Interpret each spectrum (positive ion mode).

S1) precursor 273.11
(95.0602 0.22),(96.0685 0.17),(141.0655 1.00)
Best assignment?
Low-mass fragments fit 141.0655 C6H9N2O2+, 95.0602 C5H7N2+. Formula: undetermined. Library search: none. tR 693 s.

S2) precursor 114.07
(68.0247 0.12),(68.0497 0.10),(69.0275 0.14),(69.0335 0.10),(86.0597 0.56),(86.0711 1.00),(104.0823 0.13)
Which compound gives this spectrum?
Formula: undetermined. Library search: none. tR 690 s.

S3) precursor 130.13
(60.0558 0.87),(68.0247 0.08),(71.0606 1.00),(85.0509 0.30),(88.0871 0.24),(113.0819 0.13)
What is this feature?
Formula: undetermined. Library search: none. tR 689 s.

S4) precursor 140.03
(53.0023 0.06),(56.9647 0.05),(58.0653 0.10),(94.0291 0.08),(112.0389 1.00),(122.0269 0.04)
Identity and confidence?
Formula: undetermined. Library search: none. tR 691 s.

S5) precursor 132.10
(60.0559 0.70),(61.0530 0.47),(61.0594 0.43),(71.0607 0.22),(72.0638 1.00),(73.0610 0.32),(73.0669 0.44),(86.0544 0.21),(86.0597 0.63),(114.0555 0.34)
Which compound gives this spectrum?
Low-mass fragments fit 86.0597 C4H8NO+, 71.0607 C3H7N2+. Formula: undetermined. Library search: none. tR 692 s.

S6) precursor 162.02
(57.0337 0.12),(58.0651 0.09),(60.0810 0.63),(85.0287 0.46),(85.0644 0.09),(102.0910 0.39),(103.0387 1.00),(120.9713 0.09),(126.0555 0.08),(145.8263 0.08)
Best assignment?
Low-mass fragments fit 103.0387 C4H7O3+, 85.0287 C4H5O2+, 58.0651 C3H8N+. Formula: undetermined. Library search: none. tR 691 s.

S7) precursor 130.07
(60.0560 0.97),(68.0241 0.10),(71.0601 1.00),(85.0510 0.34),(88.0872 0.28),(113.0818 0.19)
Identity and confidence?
Formula: undetermined. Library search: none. tR 688 s.

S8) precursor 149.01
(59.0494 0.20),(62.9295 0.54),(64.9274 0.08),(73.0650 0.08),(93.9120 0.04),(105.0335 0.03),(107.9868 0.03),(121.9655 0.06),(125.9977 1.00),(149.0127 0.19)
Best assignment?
Formula: undetermined. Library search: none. tR 692 s.

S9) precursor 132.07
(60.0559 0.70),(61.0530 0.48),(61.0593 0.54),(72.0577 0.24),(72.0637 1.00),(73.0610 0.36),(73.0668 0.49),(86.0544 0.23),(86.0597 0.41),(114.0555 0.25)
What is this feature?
Formula: undetermined. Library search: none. tR 689 s.

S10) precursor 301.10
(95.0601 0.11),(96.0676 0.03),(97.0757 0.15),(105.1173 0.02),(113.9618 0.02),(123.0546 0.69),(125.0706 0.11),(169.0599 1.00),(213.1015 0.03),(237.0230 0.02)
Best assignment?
Low-mass fragments fit 125.0706 C6H9N2O+, 97.0757 C5H9N2+, 95.0601 C5H7N2+. Formula: undetermined. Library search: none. tR 688 s.

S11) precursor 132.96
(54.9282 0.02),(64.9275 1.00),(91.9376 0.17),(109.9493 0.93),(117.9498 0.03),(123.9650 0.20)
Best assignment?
Reads as inorganic or metal-containing ion. tR 688 s.

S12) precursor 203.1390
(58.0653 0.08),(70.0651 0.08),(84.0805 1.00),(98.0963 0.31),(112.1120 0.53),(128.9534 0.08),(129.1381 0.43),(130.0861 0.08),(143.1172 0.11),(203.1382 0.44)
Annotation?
Low-mass fragments fit 130.0861 C6H12NO2+, 112.1120 C7H14N+, 98.0963 C6H12N+, 84.0805 C5H10N+, 70.0651 C4H8N+, 58.0653 C3H8N+. Formula: undetermined. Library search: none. tR 687 s.

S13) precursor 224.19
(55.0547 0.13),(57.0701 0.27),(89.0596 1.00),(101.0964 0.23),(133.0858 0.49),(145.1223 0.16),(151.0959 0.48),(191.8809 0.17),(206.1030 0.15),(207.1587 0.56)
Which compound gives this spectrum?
Formula: undetermined. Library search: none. tR 689 s.

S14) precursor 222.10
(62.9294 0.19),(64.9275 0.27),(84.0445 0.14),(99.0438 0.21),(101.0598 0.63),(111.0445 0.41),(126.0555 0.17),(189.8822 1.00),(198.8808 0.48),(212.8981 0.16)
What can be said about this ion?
Low-mass fragments fit 101.0598 C5H9O2+, 99.0438 C5H7O2+, 84.0445 C4H6NO+. Formula: undetermined. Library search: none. tR 689 s.

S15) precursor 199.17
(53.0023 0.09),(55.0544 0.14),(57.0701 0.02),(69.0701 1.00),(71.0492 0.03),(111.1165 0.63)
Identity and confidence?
Low-mass fragments fit 111.1165 C8H15+, 69.0701 C5H9+, 55.0544 C4H7+. Formula: undetermined. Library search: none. tR 692 s.

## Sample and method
Organism or sample type: Homo sapiens
Mass spectrometer: Q Exactive
Run details: extract: chloroform/methanol/water (1:3:1); material: urine; clinical group: resistant hypertension patients; smoking: NonSmoker; method: pHILIC, Q Exactive, positive mode MS/MS
Dataset: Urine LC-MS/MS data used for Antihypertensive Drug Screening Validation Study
